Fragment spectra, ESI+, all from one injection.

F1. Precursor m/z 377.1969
89.0642   46
155.0703   51 [C8H11O3+]
162.0955   48
177.1181   45
184.0691   75
231.1585   49 [C12H23O4+]
232.1790   49
249.0814   80
255.0248   47
277.0839   47
297.2378   999 [C16H34NaO3+ (SO3 lost)]
298.2388   155
307.0419   66
337.1457   52
343.2552   46
353.2007   105 [C16H33O6S+ (HNa lost)]
375.2855   59
377.1948   122 [C16H34NaO6S+ (precursor)]
Call: Tentative composition C16H34NaO6S+. Elutes at 6.0 min.
Possible structures for C16H34O6S [M+Na]+ (probability): 0.38 2-(2-dodecoxyethoxy)ethyl hydrogen sulfate, CCCCCCCCCCCCOCCOCCOS(=O)(=O)O | 0.62 none of these

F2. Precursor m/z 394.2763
93.0669   199
95.0855   531 [C7H11+]
109.0980   303
122.0267   999 [C3H8NO2S+]
123.0833   191
123.1154   263 [C9H15+]
135.1153   685 [C10H15+]
149.1313   718 [C11H17+]
175.1528   295
176.1493   348
177.1616   234
189.1026   218
205.1903   260
217.1949   282 [C16H25+]
264.2702   244 [C18H34N+]
273.0812   197
273.2574   361 [C20H33+]
279.2327   244 [C18H31O2+]
Call: Tentative composition C23H40NO2S+. Elutes at 6.0 min.
Possible structures for C23H39NO2S [M+H]+ (probability): 0.39 S-geranylgeranyl-cysteine, CC(C)=CCCC(C)=CCCC(C)=CCCC(C)=CCSCC(N)C(=O)O | 0.07 CC(C)=CCCC(C)=CCCC(C)=CCCC(C)=CCOC(=S)NC(C)O | 0.04 CC(C)=CCCC(C)=CCC(C=C(C)CCC=C(C)C)OC(=O)C(N)CS | 0.50 none of these

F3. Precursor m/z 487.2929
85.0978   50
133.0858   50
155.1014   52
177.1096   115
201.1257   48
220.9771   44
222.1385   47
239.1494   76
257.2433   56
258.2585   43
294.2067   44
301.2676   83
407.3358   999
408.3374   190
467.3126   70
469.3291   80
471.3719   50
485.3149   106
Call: Tentative composition C30H44ClO3+. A better scan would help confirm this. Much of the strong signal is not assigned to this ion. Elutes at 6.2 min.

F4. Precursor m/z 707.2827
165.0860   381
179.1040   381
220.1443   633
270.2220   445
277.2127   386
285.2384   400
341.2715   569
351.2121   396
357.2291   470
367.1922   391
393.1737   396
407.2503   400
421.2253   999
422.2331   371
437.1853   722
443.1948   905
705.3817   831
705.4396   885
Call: Tentative composition C40H44NaO10+. Another ion of the same compound would help confirm this. Elutes at 6.0 min.

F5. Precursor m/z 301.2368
95.0861   90 [C7H11+]
97.0640   39
107.0852   50 [C8H11+]
109.1003   141 [C8H13+]
111.0795   33
121.1002   119 [C9H13+]
123.1166   50 [C9H15+]
135.1169   143 [C10H15+]
149.1331   44 [C11H17+]
191.1786   720 [C14H23+]
192.1815   81
209.1890   999 [C14H25O+ (C3H8O3 lost)]
210.1947   121
227.1996   218 [C14H27O2+ (C3H6O2 lost)]
228.2033   31
283.2257   337 [C17H31O3+ (H2O lost)]
284.2285   70
301.2362   262 [C17H33O4+ (precursor)]
Call: Tentatively the lipid MG 14:1 (C17H32O4, [M+H]+). Elutes at 6.1 min.

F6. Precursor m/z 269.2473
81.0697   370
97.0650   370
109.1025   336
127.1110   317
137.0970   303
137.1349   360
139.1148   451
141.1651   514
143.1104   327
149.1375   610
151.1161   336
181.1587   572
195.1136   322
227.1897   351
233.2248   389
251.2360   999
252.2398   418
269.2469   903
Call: Composition C17H33O2+; not identified further. Elutes at 6.1 min.

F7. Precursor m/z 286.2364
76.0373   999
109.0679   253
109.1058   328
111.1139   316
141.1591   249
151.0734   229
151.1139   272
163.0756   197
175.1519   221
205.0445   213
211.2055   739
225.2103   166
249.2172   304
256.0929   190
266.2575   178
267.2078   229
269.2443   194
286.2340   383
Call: Tentative composition C16H32NO3+. Much of the strong signal is not assigned to this ion. Elutes at 6.2 min.

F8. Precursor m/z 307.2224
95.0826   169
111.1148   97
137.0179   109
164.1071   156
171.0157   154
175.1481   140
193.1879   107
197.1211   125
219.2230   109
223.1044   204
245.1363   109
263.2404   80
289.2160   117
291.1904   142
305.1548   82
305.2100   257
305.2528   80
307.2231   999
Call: Composition C17H32NaO3+; not identified further. Another ion of the same compound would help confirm this. Elutes at 6.3 min.

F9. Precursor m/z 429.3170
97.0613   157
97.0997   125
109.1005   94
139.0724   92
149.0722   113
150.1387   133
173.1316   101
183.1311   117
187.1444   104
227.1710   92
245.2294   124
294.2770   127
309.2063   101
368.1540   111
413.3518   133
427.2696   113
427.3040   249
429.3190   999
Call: Small ions: 97.0997 C7H13+. Elutes at 6.2 min.

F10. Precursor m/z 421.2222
113.0554   73
123.0440   73 [C7H7O2+]
127.1106   67 [C8H15O+]
175.1157   60 [C9H19OS+]
181.1214   70 [C11H17O2+]
185.1338   59
186.0834   80
283.2013   82
293.1356   84
341.2650   999 [C18H38NaO4+ (SO3 lost)]
342.2742   149
344.2726   86
377.2668   60
383.2008   84
387.1684   62
407.1994   72
419.2761   122
421.2176   323 [C18H38NaO7S+ (precursor)]
Call: Tentatively 2-[2-(2-dodecoxyethoxy)ethoxy]ethyl hydrogen sulfate, CCCCCCCCCCCCOCCOCCOCCOS(=O)(=O)O or a related isomer (C18H38O7S, [M+Na]+). A better scan would help confirm this. Elutes at 6.1 min.
Possible structures for C18H38O7S [M+Na]+ (probability): 0.68 2-[2-(2-dodecoxyethoxy)ethoxy]ethyl hydrogen sulfate, CCCCCCCCCCCCOCCOCCOCCOS(=O)(=O)O | 0.32 none of these

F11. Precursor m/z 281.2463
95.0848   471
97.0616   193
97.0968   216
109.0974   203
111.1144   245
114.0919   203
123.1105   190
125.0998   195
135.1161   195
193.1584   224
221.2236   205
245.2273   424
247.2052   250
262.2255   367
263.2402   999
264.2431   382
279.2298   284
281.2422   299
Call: Composition C18H33O2+; not identified further. Much of the strong signal is not assigned to this ion. Elutes at 6.2 min.

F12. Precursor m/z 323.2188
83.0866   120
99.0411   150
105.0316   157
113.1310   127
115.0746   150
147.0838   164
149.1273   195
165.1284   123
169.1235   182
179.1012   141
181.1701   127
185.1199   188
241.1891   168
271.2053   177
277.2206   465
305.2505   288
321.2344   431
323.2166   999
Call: Small ions: 165.1284 C11H17O+, 149.1273 C6H17N2O2+, 113.1310 C8H17+, 83.0866 C6H11+. Elutes at 6.1 min.

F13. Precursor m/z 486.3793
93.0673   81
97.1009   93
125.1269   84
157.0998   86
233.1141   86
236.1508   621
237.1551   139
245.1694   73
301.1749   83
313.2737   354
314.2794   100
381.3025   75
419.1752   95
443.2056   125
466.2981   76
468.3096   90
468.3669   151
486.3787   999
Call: Tentative composition C27H52NO6+. Elutes at 6.1 min.

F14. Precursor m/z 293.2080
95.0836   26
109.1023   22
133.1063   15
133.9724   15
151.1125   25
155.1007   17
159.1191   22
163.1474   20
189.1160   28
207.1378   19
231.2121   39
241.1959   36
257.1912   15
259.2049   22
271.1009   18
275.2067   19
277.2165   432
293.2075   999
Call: Composition C16H30NaO3+; not identified further. Another ion of the same compound would help confirm this. Elutes at 6.2 min.

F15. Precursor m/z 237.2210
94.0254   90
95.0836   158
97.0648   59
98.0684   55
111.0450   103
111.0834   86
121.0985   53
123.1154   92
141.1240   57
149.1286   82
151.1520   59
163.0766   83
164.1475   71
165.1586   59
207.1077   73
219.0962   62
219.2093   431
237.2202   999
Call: Composition C16H29O+; not identified further. Elutes at 6.1 min.

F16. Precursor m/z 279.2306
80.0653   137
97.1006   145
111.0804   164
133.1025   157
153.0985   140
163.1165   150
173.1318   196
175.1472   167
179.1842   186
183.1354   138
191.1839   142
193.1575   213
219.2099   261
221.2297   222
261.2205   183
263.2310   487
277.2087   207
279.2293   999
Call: Tentative composition C18H31O2+. Elutes at 6.2 min.

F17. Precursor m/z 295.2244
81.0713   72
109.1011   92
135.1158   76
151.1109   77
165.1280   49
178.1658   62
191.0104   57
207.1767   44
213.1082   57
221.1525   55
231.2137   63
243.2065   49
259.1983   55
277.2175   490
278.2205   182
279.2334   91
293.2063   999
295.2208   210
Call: Composition C18H31O3+; not identified further. A better scan would help confirm this. Much of the strong signal is not assigned to this ion. Elutes at 6.2 min.

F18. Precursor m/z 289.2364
81.0699   105 [C6H9+]
83.0850   215 [C6H11+]
95.0846   330 [C7H11+]
98.0986   71
109.0980   308
137.1336   131 [C10H17+]
179.1790   349 [C13H23+]
197.1875   587
208.2137   74
215.2049   199
221.1525   93
243.2086   81
246.1405   75
255.2270   114
270.2177   77
271.1512   100
271.2281   999 [C16H31O3+ (H2O lost)]
272.2303   267
Call: Tentatively the lipid MG 13:0 (C16H32O4, [M+H]+). A better scan would help confirm this. Elutes at 6.1 min.

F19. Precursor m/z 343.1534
105.0330   188 [C7H5O+]
163.0749   999 [C10H11O2+]
164.0788   110
Call: [M+H]+ of C20H22O5; best candidate, uncertain: Di(propylene glycol) dibenzoate, CC(COCC(C)OC(=O)c1ccccc1)OC(=O)c1ccccc1. Likely class: Benzene and substituted derivatives. Elutes at 6.1 min.
Possible structures for C20H22O5 [M+H]+ (probability): 0.61 Di(propylene glycol) dibenzoate, CC(COCC(C)OC(=O)c1ccccc1)OC(=O)c1ccccc1 | 0.11 2-(2-benzoyloxypropoxy)propyl benzoate, CC(COC(=O)c1ccccc1)OCC(C)OC(=O)c1ccccc1 | 0.10 3-(3-benzoyloxypropoxy)propyl benzoate, O=C(OCCCOCCCOC(=O)c1ccccc1)c1ccccc1 | 0.09 2-(1-benzoyloxypropan-2-yloxy)propyl benzoate, CC(COC(=O)c1ccccc1)OC(C)COC(=O)c1ccccc1 | 0.09 none of these

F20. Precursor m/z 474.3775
102.0703   31
109.1021   63 [C8H13+]
121.0637   48 [C8H9O+]
127.1493   29
146.1053   25
177.1068   36
193.1599   25 [C13H21O+]
225.1175   34
236.1487   390 [C10H22NO5+]
239.2006   25 [C15H27O2+]
249.0587   25
398.2673   26
437.3348   37
451.2368   27
456.3640   68 [C26H50NO5+ (H2O lost)]
465.2605   25
471.3507   27
474.3758   999 [C26H52NO6+ (precursor)]
Call: Tentative composition C26H52NO6+. Elutes at 6.3 min.

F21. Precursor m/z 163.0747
91.0511   14
105.0335   378 [C7H5O+ (C3H6O lost)]
163.0747   999 [C10H11O2+ (precursor)]
Call: Tentative composition C10H11O2+. A better scan would help confirm this. Elutes at 6.0 min.
Possible structures (probability): 0.24 Allyl benzoate, C=CCOC(=O)c1ccccc1 as [M+H]+ | 0.07 Benzoylacetone, CC(=O)CC(=O)c1ccccc1 as [M+H]+ | 0.04 3-hydroxypropyl benzoate, O=C(OCCCO)c1ccccc1 as [M+H-H2O]+ | 0.65 none of these

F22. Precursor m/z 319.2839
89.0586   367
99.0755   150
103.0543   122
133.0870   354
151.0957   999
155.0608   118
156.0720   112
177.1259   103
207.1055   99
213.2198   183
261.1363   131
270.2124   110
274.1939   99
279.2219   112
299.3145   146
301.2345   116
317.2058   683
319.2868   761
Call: Likely formula C18H38O4 ([M+H]+, ion C18H39O4+). Elutes at 6.0 min.

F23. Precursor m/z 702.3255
163.0751   915 [C10H11O2+]
177.1099   190
183.1022   103 [C10H15O3+]
209.0494   96
324.2685   77 [C23H34N+]
335.2766   92
339.2682   110 [C24H35O+]
343.1561   455
357.1720   78
360.1794   128 [C20H26NO5+]
361.2312   130
363.2511   96 [C22H35O4+]
365.1342   999 [C29H17+]
429.2213   95 [C32H29O+]
477.2896   89
699.3964   81
700.3694   104
700.4481   85
Call: Tentatively Di(propylene glycol) dibenzoate, CC(COCC(C)OC(=O)c1ccccc1)OC(=O)c1ccccc1 or a related isomer (C20H22O5, [2M+NH4]+). Another ion of the same compound would help confirm this. Elutes at 6.2 min.

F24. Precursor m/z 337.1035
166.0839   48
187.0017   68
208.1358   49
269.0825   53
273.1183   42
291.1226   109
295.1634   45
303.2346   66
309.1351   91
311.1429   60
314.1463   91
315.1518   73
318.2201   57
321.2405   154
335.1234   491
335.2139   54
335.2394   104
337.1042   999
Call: Tentative composition C18H18NaO5+. Another ion of the same compound would help confirm this. Elutes at 6.3 min.

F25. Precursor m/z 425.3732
322.3091   999 [C21H40NO+]
323.3130   213
425.3730   246 [C25H49N2O3+ (precursor)]
Call: Tentatively CCCCCCCCC=CCCCCCCCC(=O)NCCC[N+](C)(C)CC(=O)[O-] or a related isomer (C25H48N2O3, [M+H]+). Elutes at 6.0 min.
Possible structures for C25H48N2O3 [M+H]+ (probability): 0.69 CCCCCCCCC=CCCCCCCCC(=O)NCCC[N+](C)(C)CC(=O)[O-] | 0.31 none of these

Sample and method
Species: Homo sapiens
MS platform: maXis
Preparation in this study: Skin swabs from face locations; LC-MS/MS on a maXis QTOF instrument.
Treatment: no cleanser (washout, water only)
Time: end of washout, week 4
Material: facial skin swab
Study: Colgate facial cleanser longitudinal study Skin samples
